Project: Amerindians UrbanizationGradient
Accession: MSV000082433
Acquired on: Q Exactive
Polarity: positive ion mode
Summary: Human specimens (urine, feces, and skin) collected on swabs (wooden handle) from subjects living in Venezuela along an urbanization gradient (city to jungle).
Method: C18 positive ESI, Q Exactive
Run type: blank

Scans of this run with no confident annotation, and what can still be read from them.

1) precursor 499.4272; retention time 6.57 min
499.4263 999 C32H55N2O2+ precursor
482.4003 24 C32H52NO2+
481.4162 28 C32H53N2O+
386.3803 14
231.0656 9
88.0475 29
87.0442 388 C4H7O2+
85.0285 24 C4H5O2+
59.0496 50 C3H7O+
Result: Likely formula C32H54N2O2 ([M+H]+, ion C32H55N2O2+). This scan alone may not settle the call.
Candidates for C32H54N2O2 [M+H]+, with the chance of each: N-behenoyl-5-hydroxytryptamide, CCCCCCCCCCCCCCCCCCCCCC(=O)NCCc1c[nH]c2ccc(O)cc12: 31% | none of these: 69%

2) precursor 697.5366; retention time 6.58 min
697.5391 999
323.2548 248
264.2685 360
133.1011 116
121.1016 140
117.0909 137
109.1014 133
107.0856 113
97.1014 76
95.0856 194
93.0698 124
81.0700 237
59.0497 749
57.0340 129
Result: Fragments with one fitting formula: 109.1014 C8H13+, 107.0856 C8H11+, 97.1014 C7H13+, 95.0856 C7H11+, 93.0698 C7H9+, 81.0700 C6H9+, 59.0497 C3H7O+, 57.0340 C3H5O+. Candidate ion formulas, none certain: C39H73N2O8+ 0.18.

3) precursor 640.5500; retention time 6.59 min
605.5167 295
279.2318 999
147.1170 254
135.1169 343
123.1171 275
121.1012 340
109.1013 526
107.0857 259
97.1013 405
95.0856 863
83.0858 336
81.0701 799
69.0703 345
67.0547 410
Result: Candidate ion formulas, none certain: C38H74NO6+ 0.71. Top candidate: [M+NH4]+ of C38H70O6. Under C38H74NO6+: assigned ions: 605.5167 C38H69O5+, 279.2318 C18H31O2+, 147.1170 C11H15+, 135.1169 C10H15+, 123.1171 C9H15+, 109.1013 C8H13+, 107.0857 C8H11+, 97.1013 C7H13+, 95.0856 C7H11+, 83.0858 C6H11+, 81.0701 C6H9+, 69.0703 C5H9+, 67.0547 C5H7+.

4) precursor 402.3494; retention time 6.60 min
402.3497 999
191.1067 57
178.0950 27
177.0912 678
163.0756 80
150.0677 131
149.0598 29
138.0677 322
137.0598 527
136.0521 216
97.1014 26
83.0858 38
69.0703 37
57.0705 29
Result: Fragments with one fitting formula: 83.0858 C6H11+, 69.0703 C5H9+. Candidate ion formulas, none certain: C23H49NO2P+ 0.11.

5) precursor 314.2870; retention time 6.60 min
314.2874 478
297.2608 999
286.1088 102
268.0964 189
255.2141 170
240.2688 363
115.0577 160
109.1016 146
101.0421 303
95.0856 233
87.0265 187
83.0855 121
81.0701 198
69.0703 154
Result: Losses from the precursor: NH3 to 297.2608, C3H9N to 255.2141. Candidate ion formulas, none certain: C19H40NS+ 0.58. Top candidate: [M+H]+ of C19H39NS. Under C19H40NS+: fragments: 297.2608 C19H37S+, 255.2141 C16H31S+, 240.2688 C16H34N+, 115.0577 C6H11S+, 109.1016 C8H13+, 101.0421 C5H9S+, 95.0856 C7H11+, 87.0265 C4H7S+, 83.0855 C6H11+, 81.0701 C6H9+, 69.0703 C5H9+.

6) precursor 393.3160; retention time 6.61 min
393.3156 999 C28H41O+ precursor
269.1891 94 C19H25O+
268.1821 592 C19H24O+•
267.1738 60 C19H23O+
253.1587 47 C18H21O+
199.1117 47 C14H15O+
183.1168 26 C14H15+
149.0239 23
109.1013 52 C8H13+
95.0855 46 C7H11+
83.0857 85 C6H11+
81.0704 41 C6H9+
69.0703 328 C5H9+
57.0704 46 C4H9+
Result: Tentatively Ergosta-4,6,8(14),22-tetraen-3-one, CC(C)C(C)C=CC(C)C1CCC2=C3C=CC4=CC(=O)CCC4(C)C3CCC21C (C28H40O, [M+H]+).
Candidates for C28H40O [M+H]+, with the chance of each: Ergosta-4,6,8(14),22-tetraen-3-one, CC(C)C(C)C=CC(C)C1CCC2=C3C=CC4=CC(=O)CCC4(C)C3CCC21C: 66% | none of these: 34%

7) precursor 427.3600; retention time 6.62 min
427.3584 71 C29H47O2+ precursor
205.1225 109 C13H17O2+
203.1069 52 C13H15O2+
191.1067 64 C12H15O2+
177.0912 67 C11H13O2+
165.0912 999 C10H13O2+
163.1119 66 C11H15O+
149.0963 62 C10H13O+
97.1014 66 C7H13+
95.0857 54 C7H11+
85.0286 65 C4H5O2+
83.0857 100 C6H11+
81.0702 57 C6H9+
69.0703 258 C5H9+
Result: Tentatively CC(C)=CCCC(C)=CCCC(C)CCCC1(C)CCc2c(C)c(O)c(C)c(C)c2O1 or a related isomer (C29H46O2, [M+H]+).
Candidates for C29H46O2 [M+H]+, with the chance of each: CC(C)=CCCC(C)=CCCC(C)CCCC1(C)CCc2c(C)c(O)c(C)c(C)c2O1: 30% | none of these: 70%

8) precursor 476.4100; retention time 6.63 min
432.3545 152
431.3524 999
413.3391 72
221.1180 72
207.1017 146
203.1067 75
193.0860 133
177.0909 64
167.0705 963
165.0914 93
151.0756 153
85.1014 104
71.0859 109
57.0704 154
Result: Losses from the precursor: C2H7N to 431.3524. Candidate ion formulas, none certain: C30H54NO3+ 0.78. Top candidate: [M+H]+ of C30H53NO3. Under C30H54NO3+: fragment formulas: 431.3524 C28H47O3+, 413.3391 C28H45O2+, 221.1180 C13H17O3+, 207.1017 C12H15O3+, 203.1067 C13H15O2+, 193.0860 C11H13O3+, 177.0909 C11H13O2+, 167.0705 C9H11O3+, 165.0914 C10H13O2+, 151.0756 C9H11O2+, 85.1014 C6H13+, 71.0859 C5H11+, 57.0704 C4H9+.

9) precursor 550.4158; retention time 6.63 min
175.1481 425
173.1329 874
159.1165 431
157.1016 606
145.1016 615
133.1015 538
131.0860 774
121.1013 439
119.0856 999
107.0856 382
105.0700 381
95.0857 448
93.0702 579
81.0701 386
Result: Fragments with one fitting formula: 173.1329 C13H17+, 159.1165 C12H15+, 157.1016 C12H13+, 145.1016 C11H13+, 131.0860 C10H11+, 119.0856 C9H11+, 107.0856 C8H11+, 105.0700 C8H9+, 95.0857 C7H11+, 93.0702 C7H9+, 81.0701 C6H9+.

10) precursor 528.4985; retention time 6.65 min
510.4888 999 C32H64NO3+
492.4758 277 C32H62NO2+
270.2789 382 C17H36NO+
256.2642 189 C16H34NO+
252.2685 320 C17H34N+
237.2411 259
236.2372 171 C16H30N+
109.1014 134 C8H13+
95.0855 271 C7H11+
83.0858 161 C6H11+
81.0701 217 C6H9+
69.0703 136 C5H9+
67.0547 140 C5H7+
60.0449 320 C2H6NO+
Result: Likely formula C32H65NO4 ([M+H]+, ion C32H66NO4+). Class: Sphingolipids.

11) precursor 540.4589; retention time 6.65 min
522.4889 557
253.2156 201 C16H29O2+
211.1331 927 C12H19O3+
193.1224 768 C12H17O2+
175.1118 601 C12H15O+
147.1171 160 C11H15+
133.1013 482
113.0599 310 C6H9O2+
101.0599 386 C5H9O2+
99.0442 999 C5H7O2+
95.0855 214 C7H11+
85.0650 279 C5H9O+
81.0701 263 C6H9+
55.0548 179 C4H7+
Result: Ion formula probably C32H62NO5+.

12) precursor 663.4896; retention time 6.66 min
663.4927 999 C36H68N2NaO7+ precursor
645.4828 43 C36H66N2NaO6+
576.4617 203
495.2664 40
435.2832 48 C22H40N2NaO5+
421.2679 170 C21H38N2NaO5+
334.2357 73
128.0319 224 C3H7NNaO3+
117.0910 93 C6H13O2+
95.0855 38 C7H11+
87.0443 111 C4H7O2+
81.0702 38 C6H9+
59.0497 373 C3H7O+
57.0341 55 C3H5O+
Result: Tentatively Topostin D (D640), CCCCCCCCCCCCCC(CC(=O)NCC(=O)NC(CO)C(=O)O)OC(=O)CCCCCCCCCCCC(C)C or a related isomer (C36H68N2O7, [M+Na]+). Class: Carboxylic acids and derivatives.
Candidates for C36H68N2O7 [M+Na]+, with the chance of each: CC(C)CCCCCCCCCCCC(=O)OC(CCCCCCCCCCC(C)C)CC(=O)NCC(=O)NC(CO)C(=O)O: 19% | CC(C)CCCCCCCCCCCC(CC(=O)NCC(=O)NC(CO)C(=O)O)OC(=O)CCCCCCCCCCC(C)C (in silico): 4% | Topostin D (D640), CCCCCCCCCCCCCC(CC(=O)NCC(=O)NC(CO)C(=O)O)OC(=O)CCCCCCCCCCCC(C)C: 4% | NAGlySer 15:0/16:0, CCCCCCCCCCCCCCC(=O)OC(CCCCCCCC)CCCCCCC(=O)NCC(=O)NC(CO)C(=O)O: 4% | none of these: 69%

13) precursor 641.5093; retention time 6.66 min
399.2863 215 C21H39N2O5+
381.2752 257 C21H37N2O4+
312.2530 175 C18H34NO3+
294.2425 572 C18H32NO2+
266.2479 402 C17H32NO+
237.2217 192 C16H29O+
145.0610 999 C5H9N2O3+
109.1013 181 C8H13+
106.0500 663 C3H8NO3+
97.1013 235 C7H13+
95.0856 231 C7H11+
83.0858 206 C6H11+
81.0701 231 C6H9+
60.0449 207 C2H6NO+
Result: Likely formula C36H68N2O7 ([M+H]+, ion C36H69N2O7+). Class: Carboxylic acids and derivatives.
Candidates for C36H68N2O7 [M+H]+, with the chance of each: CC(C)CCCCCCCCCCCC(=O)OC(CCCCCCCCCCC(C)C)CC(=O)NCC(=O)NC(CO)C(=O)O: 10% | Topostin D (D640), CCCCCCCCCCCCCC(CC(=O)NCC(=O)NC(CO)C(=O)O)OC(=O)CCCCCCCCCCCC(C)C: 8% | none of these: 82%

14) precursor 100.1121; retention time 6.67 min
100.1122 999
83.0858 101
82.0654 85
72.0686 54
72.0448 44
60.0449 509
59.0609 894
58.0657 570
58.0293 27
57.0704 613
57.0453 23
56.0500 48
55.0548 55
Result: Likely formula C6H13N ([M+H]+, ion C6H14N+).

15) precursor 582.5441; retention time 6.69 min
565.5379 148
564.5333 999 C36H70NO3+
546.5245 141 C36H68NO2+
284.2946 501 C18H38NO+
266.2843 272 C18H36N+
109.1012 130 C8H13+
97.1012 127 C7H13+
95.0856 201 C7H11+
83.0859 146 C6H11+
81.0701 220 C6H9+
71.0860 97 C5H11+
69.0703 152 C5H9+
67.0547 124 C5H7+
60.0449 207 C2H6NO+
Result: A weak lead: Cer 36:1;O3, C36H71NO4, [M+H]+.

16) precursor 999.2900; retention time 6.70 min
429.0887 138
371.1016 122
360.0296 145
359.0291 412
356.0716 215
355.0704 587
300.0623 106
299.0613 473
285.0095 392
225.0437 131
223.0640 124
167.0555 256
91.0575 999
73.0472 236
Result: Likely siloxane background ion.

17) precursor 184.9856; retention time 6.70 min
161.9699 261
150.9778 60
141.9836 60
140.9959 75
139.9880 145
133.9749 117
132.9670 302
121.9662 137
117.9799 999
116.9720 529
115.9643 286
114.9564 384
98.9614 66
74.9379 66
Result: Likely inorganic or metal-containing ion.

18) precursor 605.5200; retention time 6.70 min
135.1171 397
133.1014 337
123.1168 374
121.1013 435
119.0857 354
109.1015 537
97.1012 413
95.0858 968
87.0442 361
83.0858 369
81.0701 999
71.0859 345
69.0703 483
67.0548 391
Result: Fragments with one fitting formula: 135.1171 C10H15+, 123.1168 C9H15+, 119.0857 C9H11+, 109.1015 C8H13+, 97.1012 C7H13+, 95.0858 C7H11+, 87.0442 C4H7O2+, 83.0858 C6H11+, 81.0701 C6H9+, 71.0859 C5H11+, 69.0703 C5H9+, 67.0548 C5H7+. Candidate ion formulas, none certain: C32H69N4O6+ 0.10.

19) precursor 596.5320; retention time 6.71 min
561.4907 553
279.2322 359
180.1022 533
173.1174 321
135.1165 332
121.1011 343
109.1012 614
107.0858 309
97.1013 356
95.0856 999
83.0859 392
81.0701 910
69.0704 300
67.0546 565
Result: Fragments with one fitting formula: 135.1165 C10H15+, 109.1012 C8H13+, 107.0858 C8H11+, 97.1013 C7H13+, 95.0856 C7H11+, 83.0859 C6H11+, 81.0701 C6H9+, 69.0704 C5H9+, 67.0546 C5H7+.

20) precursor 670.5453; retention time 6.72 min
670.5399 335 C42H72NO5+ precursor
373.2752 180 C24H37O3+
355.2634 999 C24H35O2+
337.2516 305 C24H33O+
309.2561 442 C23H33+
161.1324 121 C12H17+
149.1329 147 C11H17+
145.1012 118 C11H13+
121.1011 117
109.1013 178 C8H13+
95.0857 207 C7H11+
81.0701 230 C6H9+
59.0497 304 C3H7O+
57.0340 132 C3H5O+
Result: Likely formula C42H68O5 ([M+NH4]+, ion C42H72NO5+). This scan alone may not settle the call.
Candidates for C42H68O5 [M+NH4]+, with the chance of each: CCCCCC=CCC=CCCCCCCCC(=O)OC1CCC2(C)C(CCC3C2CC(=O)C2(C)C(C(C)CCC(=O)O)CCC32)C1 (in silico): 12% | none of these: 88%

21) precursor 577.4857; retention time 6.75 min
559.4729 350 C36H63O4+
414.4097 164
121.1011 226
119.0857 161 C9H11+
109.1013 292 C8H13+
97.1012 256 C7H13+
95.0856 363 C7H11+
87.0442 999 C4H7O2+
83.0857 194 C6H11+
81.0701 474 C6H9+
69.0703 171 C5H9+
67.0547 245 C5H7+
59.0497 443 C3H7O+
57.0704 159 C4H9+
Result: Ion formula probably C36H65O5+. This scan alone may not settle the call.
Candidates for C36H64O5 [M+H]+, with the chance of each: CCCCCC(=O)OC1CCC2(C)C(CCC3(C)C2CC(O)C2C(C(C)(O)CCCC(C)(C)O)CCC23C)C1(C)C: 10% | none of these: 90%

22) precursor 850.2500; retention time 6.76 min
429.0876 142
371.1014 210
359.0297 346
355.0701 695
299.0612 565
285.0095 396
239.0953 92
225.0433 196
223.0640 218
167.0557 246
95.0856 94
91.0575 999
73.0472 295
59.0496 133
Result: Likely siloxane background ion.

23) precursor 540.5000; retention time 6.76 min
522.4883 999 C33H64NO3+
312.2528 180 C18H34NO3+
270.2785 190 C17H36NO+
253.2164 596 C16H29O2+
252.2690 271 C17H34N+
109.1013 207 C8H13+
97.1015 185 C7H13+
95.0856 357 C7H11+
83.0858 239 C6H11+
81.0701 385 C6H9+
76.0396 475 C2H6NO2+
69.0704 218 C5H9+
67.0545 173 C5H7+
60.0449 176 C2H6NO+
Result: Ion formula probably C33H66NO4+. This scan alone may not settle the call.

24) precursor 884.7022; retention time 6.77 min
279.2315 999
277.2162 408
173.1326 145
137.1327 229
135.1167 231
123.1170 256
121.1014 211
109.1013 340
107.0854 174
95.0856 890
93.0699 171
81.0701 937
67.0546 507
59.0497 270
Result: Fragments with one fitting formula: 173.1326 C13H17+, 137.1327 C10H17+, 135.1167 C10H15+, 123.1170 C9H15+, 109.1013 C8H13+, 107.0854 C8H11+, 95.0856 C7H11+, 93.0699 C7H9+, 81.0701 C6H9+, 67.0546 C5H7+, 59.0497 C3H7O+.

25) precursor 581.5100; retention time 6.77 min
282.2787 373
263.2366 681 C18H31O+
245.2267 785 C18H29+
147.1168 372 C11H15+
135.1169 413 C10H15+
111.1169 536 C8H15+
109.1016 540 C8H13+
97.1014 906 C7H13+
95.0856 680 C7H11+
83.0858 999 C6H11+
81.0702 735 C6H9+
69.0703 975 C5H9+
67.0546 423 C5H7+
57.0705 379 C4H9+
Result: Ion formula probably C36H69O5+.
Candidates for C36H68O5 [M+H]+, with the chance of each: 12-(12-hydroxyoctadecanoyloxy)octadec-9-enoic acid, CCCCCCC(O)CCCCCCCCCCC(=O)OC(CC=CCCCCCCCC(=O)O)CCCCCC: 16% | [(Z,12R)-12-hydroxyoctadec-9-enoyl] 12-hydroxyoctadecanoate, CCCCCCC(O)CC=CCCCCCCCC(=O)OC(=O)CCCCCCCCCCC(O)CCCCCC: 7% | none of these: 77%

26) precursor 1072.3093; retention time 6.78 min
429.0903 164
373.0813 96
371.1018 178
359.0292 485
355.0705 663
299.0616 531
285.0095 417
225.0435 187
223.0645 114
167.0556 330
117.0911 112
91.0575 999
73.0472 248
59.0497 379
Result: Likely siloxane background ion.

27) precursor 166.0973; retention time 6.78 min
166.0977 333 C8H12N3O+ precursor
148.0870 84 C8H10N3+
138.1028 38
125.9725 54
125.0823 722
124.0871 999 C6H10N3+
123.0752 42
122.0714 448 C6H8N3+
120.0810 72
107.0608 58 C6H7N2+
84.9459 39
83.0607 148 C4H7N2+
81.0451 38
59.0610 43 C2H7N2+
Result: Likely formula C8H11N3O ([M+H]+, ion C8H12N3O+).
Candidates for C8H11N3O [M+H]+, with the chance of each: N-[(2-methylpyrimidin-4-yl)methyl]acetamide, CC(=O)NCc1ccnc(C)n1: 5% | CC(=O)Cc1cnc(C)nc1N (in silico): 5% | Cc1ncc(CCC=O)c(N)n1 (in silico): 3% | none of these: 87%

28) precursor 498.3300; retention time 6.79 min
480.4792 140
270.2792 30
242.2483 28
87.0443 999 C4H7O2+
85.0286 54 C4H5O2+
70.0657 66
60.0449 36
59.0497 118 C3H7O+
Result: Ion formula probably C23H48NO10+. This scan alone may not settle the call.
Candidates for C23H44O10 [M+NH4]+, with the chance of each: CC(COC(C)COC(C)COC(C)COC(C)COC(C)COC(C)COC=O)OC=O (in silico): 11% | none of these: 89%

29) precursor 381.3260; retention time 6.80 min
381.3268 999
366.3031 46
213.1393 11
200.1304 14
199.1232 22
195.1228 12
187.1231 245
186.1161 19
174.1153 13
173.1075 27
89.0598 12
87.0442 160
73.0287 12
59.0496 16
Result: Fragments with one fitting formula: 173.1075 C11H13N2+, 87.0442 C4H7O2+, 59.0496 C3H7O+.
